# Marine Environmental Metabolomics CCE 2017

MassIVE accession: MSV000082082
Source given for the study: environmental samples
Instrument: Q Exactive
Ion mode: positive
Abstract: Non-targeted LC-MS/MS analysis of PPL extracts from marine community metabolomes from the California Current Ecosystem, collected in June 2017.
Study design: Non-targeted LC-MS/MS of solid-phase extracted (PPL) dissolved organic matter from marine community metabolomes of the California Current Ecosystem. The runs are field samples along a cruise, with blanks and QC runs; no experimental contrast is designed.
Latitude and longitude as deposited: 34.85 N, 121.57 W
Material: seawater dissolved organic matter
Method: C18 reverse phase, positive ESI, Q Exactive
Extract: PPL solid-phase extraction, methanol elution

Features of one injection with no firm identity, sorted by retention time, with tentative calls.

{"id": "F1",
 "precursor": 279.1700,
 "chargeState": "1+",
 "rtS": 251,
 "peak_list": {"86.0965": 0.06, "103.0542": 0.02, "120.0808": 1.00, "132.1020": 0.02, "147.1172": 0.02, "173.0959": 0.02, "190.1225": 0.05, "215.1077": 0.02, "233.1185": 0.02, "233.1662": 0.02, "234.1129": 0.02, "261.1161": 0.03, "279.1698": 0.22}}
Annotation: Main product ions: 190.1225 C12H16NO+, 120.0808 C8H10N+, 86.0965 C5H12N+. Tentatively H-Phe-Leu-OH, CC(C)CC(NC(=O)C(N)Cc1ccccc1)C(=O)O or a related isomer (C15H22N2O3, [M+H]+). Likely class: Carboxylic acids and derivatives.

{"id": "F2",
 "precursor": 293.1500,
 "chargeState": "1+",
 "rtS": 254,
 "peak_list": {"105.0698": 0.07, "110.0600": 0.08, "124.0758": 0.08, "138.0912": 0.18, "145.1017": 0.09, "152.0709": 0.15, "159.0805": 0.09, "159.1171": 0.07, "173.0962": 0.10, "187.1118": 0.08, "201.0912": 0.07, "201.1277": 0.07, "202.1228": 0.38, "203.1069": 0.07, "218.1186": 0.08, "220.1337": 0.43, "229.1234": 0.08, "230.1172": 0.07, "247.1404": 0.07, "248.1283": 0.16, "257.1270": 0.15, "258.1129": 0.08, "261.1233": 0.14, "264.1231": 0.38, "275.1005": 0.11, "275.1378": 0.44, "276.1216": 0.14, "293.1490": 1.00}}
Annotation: Precursor loses CH4O to 261.1233, H2O + NH3 to 258.1129, CH3NO to 248.1283, C2H5NO2 to 218.1186. Fragment formulas: 264.1231 C14H18NO4+, 248.1283 C14H18NO3+, 220.1337 C13H18NO2+, 202.1228 C13H16NO+, 152.0709 C8H10NO2+, 138.0912 C8H12NO+. Ion C15H21N2O4+, likely [M+H]+ of C15H20N2O4; structure open.

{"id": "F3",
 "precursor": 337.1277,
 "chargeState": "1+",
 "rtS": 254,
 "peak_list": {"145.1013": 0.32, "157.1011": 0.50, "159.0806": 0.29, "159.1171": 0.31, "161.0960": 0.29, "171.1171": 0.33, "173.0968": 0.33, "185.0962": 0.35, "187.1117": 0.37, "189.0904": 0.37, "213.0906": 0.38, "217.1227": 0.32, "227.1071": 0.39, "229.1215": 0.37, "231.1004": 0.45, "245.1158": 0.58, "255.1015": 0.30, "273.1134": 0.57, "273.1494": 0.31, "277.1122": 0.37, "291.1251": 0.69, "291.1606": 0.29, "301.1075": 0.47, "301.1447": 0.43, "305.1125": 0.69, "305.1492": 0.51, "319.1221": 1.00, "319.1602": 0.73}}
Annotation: Precursor loses 2 H2O to 301.1075, C6H8O6 to 161.0960. Main product ions: 301.1075 C17H17O5+, 229.1215 C15H17O2+, 227.1071 C15H15O2+, 213.0906 C14H13O2+, 189.0904 C12H13O2+, 157.1011 C12H13+. Best ion formula, uncertain: C17H21O7+.

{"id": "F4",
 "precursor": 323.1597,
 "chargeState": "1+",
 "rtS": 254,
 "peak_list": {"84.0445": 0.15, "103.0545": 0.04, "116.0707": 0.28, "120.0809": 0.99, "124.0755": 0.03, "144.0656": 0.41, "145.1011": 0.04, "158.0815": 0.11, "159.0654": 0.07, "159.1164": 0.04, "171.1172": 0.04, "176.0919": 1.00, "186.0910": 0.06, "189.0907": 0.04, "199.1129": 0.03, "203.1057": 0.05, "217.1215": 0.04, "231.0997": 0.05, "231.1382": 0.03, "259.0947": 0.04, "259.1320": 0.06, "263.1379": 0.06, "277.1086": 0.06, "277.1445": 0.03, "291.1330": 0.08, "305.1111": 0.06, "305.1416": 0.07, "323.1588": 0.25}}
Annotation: Precursor loses C8H13NO5 to 120.0809. Main product ions: 176.0919 C7H14NO4+, 120.0809 C8H10N+. [M+H]+ of C16H22N2O5; probably COC(=O)CCC(NC(=O)C(N)Cc1ccccc1)C(=O)OC or a near isomer. Likely class: Carboxylic acids and derivatives.
Possible structures for C16H22N2O5 [M+H]+ (probability): COC(=O)CCC(NC(=O)C(N)Cc1ccccc1)C(=O)OC 71%; other 29%

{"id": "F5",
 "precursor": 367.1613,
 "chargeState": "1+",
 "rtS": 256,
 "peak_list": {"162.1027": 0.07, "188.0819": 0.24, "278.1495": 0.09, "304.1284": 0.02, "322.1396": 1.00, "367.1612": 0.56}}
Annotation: Precursor loses CH3NO to 322.1396. Best ion formula, uncertain: C16H23N4O6+.

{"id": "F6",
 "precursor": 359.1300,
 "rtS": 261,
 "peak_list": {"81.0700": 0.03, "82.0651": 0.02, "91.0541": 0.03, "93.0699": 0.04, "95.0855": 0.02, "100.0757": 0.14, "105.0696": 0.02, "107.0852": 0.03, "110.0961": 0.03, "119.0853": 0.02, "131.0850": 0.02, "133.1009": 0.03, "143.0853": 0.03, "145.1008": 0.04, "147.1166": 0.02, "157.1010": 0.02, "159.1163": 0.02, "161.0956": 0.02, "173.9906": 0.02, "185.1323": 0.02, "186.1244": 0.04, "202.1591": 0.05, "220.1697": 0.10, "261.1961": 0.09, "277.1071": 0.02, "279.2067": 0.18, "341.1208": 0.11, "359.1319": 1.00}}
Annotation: Precursor loses H2O to 341.1208. Low-mass fragments fit 145.1008 C11H13+, 143.0853 C11H11+, 110.0961 C7H12N+, 107.0852 C8H11+, 100.0757 C5H10NO+, 93.0699 C7H9+, 91.0541 C7H7+, 81.0700 C6H9+. Often a marker: 91.0541 (benzyl or tropylium); isomers are possible.

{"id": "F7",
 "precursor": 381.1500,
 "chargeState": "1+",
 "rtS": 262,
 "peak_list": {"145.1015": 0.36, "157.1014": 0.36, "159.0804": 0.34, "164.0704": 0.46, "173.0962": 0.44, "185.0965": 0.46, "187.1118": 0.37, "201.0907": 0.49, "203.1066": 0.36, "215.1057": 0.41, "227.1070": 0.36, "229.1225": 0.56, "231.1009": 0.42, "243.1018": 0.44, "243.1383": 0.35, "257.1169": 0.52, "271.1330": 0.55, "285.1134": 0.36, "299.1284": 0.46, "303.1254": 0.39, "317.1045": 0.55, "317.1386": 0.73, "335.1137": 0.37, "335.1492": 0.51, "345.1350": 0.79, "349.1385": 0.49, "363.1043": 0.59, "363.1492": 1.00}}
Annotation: Reads as calcium adduct ion (CaC14H31NO6S+).

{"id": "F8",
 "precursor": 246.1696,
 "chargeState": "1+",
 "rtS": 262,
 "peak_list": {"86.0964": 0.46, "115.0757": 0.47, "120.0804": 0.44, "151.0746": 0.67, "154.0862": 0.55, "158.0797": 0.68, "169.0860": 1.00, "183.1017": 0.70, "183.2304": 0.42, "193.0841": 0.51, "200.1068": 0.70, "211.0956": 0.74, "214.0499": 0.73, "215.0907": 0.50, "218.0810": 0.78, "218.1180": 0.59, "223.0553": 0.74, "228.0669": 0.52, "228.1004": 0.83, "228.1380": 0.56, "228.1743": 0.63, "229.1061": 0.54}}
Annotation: Main product ions: 183.1017 C10H15O3+, 169.0860 C9H13O3+. Best ion formula, uncertain: C12H24NO4+.

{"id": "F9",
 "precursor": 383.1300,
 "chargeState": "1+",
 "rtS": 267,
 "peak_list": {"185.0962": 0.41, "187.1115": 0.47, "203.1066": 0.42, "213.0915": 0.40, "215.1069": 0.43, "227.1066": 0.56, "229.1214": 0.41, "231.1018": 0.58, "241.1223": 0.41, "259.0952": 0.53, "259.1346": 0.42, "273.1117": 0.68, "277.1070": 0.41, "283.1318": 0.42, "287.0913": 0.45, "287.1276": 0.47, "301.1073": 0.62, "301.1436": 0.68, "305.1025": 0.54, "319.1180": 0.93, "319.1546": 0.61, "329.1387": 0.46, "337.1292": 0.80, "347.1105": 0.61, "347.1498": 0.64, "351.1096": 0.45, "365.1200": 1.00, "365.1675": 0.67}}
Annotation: Reads as calcium adduct ion (CaC18H28O4Cl+).

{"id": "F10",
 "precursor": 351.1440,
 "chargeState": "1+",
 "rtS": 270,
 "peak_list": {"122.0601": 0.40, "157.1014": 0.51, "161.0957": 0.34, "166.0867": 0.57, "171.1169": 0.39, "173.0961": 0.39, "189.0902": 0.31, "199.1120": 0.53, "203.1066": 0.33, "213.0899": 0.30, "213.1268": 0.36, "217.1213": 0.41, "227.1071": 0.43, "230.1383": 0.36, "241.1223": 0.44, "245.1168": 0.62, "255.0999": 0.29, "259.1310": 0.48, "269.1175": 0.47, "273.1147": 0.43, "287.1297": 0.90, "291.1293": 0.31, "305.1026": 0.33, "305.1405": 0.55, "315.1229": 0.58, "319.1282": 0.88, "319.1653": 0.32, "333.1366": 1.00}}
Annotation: Precursor loses 2 H2O to 315.1229, C2H6O to 305.1026. Low-mass fragments fit 171.1169 C13H15+, 166.0867 C9H12NO2+, 157.1014 C12H13+, 122.0601 C7H8NO+.

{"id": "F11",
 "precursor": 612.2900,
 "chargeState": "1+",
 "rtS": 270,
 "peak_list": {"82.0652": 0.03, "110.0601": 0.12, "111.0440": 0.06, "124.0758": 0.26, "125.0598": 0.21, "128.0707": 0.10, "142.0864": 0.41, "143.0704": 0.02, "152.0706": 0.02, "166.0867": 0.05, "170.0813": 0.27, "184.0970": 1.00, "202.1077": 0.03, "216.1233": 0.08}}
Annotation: Low-mass fragments fit 170.0813 C8H12NO3+, 142.0864 C7H12NO2+, 128.0707 C6H10NO2+, 125.0598 C7H9O2+, 124.0758 C7H10NO+, 111.0440 C6H7O2+, 110.0601 C6H8NO+.

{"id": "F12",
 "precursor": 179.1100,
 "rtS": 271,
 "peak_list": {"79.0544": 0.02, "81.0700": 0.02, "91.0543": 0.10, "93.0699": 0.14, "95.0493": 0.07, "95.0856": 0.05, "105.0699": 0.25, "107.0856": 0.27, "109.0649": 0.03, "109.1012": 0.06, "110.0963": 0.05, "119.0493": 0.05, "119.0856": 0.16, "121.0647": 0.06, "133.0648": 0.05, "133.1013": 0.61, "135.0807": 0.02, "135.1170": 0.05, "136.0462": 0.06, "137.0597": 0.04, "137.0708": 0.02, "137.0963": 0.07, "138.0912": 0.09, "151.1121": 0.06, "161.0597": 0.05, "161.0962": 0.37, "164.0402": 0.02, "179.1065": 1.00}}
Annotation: Not annotated.

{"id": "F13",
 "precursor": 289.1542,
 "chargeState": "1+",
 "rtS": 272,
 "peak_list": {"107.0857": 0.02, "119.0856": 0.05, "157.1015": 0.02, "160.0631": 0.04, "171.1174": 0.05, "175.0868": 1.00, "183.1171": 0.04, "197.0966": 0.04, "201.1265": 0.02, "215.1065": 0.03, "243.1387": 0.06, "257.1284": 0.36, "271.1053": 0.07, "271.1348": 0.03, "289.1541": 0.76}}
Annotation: Precursor loses CH4O to 257.1284. Tentative formulas, best first: C16H21N2O3+ (score 0.68, explains 85%). Top candidate: [M+H]+ of C16H20N2O3. Under C16H21N2O3+: main product ions: 257.1284 C15H17N2O2+, 197.0966 C14H13O+, 175.0868 C10H11N2O+, 171.1174 C13H15+, 119.0856 C9H11+.

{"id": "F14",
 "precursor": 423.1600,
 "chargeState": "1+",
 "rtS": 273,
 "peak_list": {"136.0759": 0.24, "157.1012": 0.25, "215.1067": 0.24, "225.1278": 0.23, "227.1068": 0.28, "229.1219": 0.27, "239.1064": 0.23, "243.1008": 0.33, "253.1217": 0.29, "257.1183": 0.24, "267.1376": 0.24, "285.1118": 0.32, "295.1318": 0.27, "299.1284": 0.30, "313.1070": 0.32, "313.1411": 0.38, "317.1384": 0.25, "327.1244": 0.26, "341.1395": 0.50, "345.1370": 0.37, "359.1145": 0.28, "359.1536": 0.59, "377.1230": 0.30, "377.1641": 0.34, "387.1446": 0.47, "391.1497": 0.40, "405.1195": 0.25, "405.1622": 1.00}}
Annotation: Low-mass fragments fit 157.1012 C12H13+, 136.0759 C8H10NO+. Often a marker: 136.0759 (tyrosine immonium); isomers are possible.

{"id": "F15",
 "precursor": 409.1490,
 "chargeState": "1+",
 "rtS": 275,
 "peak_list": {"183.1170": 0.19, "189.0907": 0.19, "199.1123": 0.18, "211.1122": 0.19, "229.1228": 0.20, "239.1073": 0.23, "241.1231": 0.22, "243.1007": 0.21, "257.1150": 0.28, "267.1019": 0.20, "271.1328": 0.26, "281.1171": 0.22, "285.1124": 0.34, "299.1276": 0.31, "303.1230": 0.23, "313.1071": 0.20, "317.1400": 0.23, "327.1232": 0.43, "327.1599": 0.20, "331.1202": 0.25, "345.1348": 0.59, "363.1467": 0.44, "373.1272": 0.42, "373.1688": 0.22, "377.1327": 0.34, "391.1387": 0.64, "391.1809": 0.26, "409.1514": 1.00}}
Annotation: Precursor loses H2O to 391.1387, 2 H2O to 373.1272. Fragment formulas: 391.1387 C20H23O8+, 345.1348 C19H21O6+. Tentatively Eurycomanone, C=C1C(O)C2(O)OCC34C(CC5C(C)=CC(=O)C(O)C5(C)C23)OC(=O)C(O)C14O or a related isomer (C20H24O9, [M+H]+).
Possible structures for C20H24O9 [M+H]+ (probability): Eurycomanone, C=C1C(O)C2(O)OCC34C(CC5C(C)=CC(=O)C(O)C5(C)C23)OC(=O)C(O)C14O 19%; CC1C(=O)OC2C(O)C34C5CC(C(C)(C)C)C36CC(=O)OC6OC4(C(=O)O5)C12O 9%; CC1=CC(=O)C(O)C2(C)C1CC1OC(=O)C(O)C3(O)C(C)C4(O)C(=O)OCC13C42 7%; other 65%

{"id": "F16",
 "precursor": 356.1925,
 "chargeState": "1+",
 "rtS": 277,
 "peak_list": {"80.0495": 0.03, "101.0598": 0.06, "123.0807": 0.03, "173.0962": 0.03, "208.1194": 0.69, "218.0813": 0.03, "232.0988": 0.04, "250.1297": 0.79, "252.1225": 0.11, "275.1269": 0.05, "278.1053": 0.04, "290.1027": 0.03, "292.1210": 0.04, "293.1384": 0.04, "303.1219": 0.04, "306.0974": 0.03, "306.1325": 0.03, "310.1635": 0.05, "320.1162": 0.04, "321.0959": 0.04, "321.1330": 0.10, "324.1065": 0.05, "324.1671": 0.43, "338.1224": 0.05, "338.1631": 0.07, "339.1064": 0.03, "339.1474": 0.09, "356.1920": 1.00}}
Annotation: Precursor loses CH4O to 324.1671. Low-mass fragments fit 101.0598 C5H9O2+.

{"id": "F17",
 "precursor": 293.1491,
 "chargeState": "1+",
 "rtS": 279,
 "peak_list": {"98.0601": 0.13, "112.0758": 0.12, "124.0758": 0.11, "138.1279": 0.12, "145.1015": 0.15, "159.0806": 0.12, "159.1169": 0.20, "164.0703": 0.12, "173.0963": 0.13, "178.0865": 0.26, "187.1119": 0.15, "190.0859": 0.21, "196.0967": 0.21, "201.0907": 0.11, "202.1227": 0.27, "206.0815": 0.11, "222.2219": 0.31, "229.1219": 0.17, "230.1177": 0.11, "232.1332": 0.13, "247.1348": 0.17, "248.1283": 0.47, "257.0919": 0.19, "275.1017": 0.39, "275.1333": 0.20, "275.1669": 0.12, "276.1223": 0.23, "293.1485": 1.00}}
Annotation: Reads as calcium adduct ion (CaC9H25N4O4+).

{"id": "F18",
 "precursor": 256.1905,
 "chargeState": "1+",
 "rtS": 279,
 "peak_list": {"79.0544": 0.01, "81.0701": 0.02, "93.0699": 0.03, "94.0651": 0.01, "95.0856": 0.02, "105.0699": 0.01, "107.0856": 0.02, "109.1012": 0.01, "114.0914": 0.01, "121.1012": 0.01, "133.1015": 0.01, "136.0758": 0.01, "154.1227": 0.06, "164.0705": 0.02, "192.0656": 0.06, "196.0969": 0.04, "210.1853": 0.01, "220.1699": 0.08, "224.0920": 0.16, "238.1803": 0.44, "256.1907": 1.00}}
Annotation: Precursor loses H2O to 238.1803, 2 H2O to 220.1699. Fragments: 238.1803 C14H24NO2+, 220.1699 C14H22NO+, 154.1227 C9H16NO+, 95.0856 C7H11+, 93.0699 C7H9+, 81.0701 C6H9+. Ion C14H26NO3+, likely [M+H]+ of C14H25NO3; structure open.

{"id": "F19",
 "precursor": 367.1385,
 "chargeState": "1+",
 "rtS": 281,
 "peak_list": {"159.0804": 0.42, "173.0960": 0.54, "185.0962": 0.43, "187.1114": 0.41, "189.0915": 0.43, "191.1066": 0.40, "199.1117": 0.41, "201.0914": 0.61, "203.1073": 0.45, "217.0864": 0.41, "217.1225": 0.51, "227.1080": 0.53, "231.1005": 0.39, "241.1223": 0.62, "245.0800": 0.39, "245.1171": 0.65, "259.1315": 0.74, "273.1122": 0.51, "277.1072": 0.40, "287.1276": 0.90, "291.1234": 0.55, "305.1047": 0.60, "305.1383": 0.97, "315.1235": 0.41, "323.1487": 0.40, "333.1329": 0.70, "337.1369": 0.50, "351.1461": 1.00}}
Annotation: Precursor loses CO2 to 323.1487, C6H8O6 to 191.1066. Ion C18H23O8+, likely [M+H]+ of C18H22O8; structure open. A better scan would help confirm this.
